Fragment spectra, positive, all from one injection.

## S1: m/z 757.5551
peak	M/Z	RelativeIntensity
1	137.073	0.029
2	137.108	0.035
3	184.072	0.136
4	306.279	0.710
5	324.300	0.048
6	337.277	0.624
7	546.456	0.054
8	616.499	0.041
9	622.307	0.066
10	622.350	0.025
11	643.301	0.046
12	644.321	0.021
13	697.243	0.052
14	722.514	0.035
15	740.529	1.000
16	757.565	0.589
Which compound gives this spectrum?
Candidate ion formulas, none certain: C41H77N2O10+ 0.19. Precursor loses NH3 to 740.529. RT = 4.7 min

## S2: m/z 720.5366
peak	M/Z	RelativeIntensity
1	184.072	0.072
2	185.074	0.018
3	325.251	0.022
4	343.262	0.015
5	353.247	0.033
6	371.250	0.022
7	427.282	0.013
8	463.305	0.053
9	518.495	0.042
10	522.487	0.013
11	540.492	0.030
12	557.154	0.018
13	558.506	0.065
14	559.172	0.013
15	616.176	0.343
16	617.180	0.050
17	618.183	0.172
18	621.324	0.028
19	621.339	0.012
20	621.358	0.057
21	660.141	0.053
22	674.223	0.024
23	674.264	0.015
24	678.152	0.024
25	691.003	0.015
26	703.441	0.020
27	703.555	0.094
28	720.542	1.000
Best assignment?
Best ion formula, uncertain: C39H77NO8P+. The selected precursor is its M+2 isotope peak. RT = 5.3 min

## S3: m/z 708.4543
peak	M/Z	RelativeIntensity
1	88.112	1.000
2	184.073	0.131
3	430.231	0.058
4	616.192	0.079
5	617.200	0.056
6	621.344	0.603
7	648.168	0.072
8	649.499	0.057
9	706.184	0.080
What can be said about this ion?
Best ion formula, uncertain: C40H63NNaO8+. This ion alone may not settle the call. RT = 5.4 min.
Annotated peaks: 621.344 = C35H50NaO8+ loss of C5H13N | 184.073 = C10H11NNaO+ | 88.112 = C5H14N+

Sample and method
Sample origin: Mus musculus
Study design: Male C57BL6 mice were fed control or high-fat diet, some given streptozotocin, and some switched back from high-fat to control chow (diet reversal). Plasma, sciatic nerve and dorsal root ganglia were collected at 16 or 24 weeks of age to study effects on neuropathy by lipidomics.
Treatment: high-fat diet
Material: plasma
Strain: C57BL/6
Time: 24 weeks of age
Data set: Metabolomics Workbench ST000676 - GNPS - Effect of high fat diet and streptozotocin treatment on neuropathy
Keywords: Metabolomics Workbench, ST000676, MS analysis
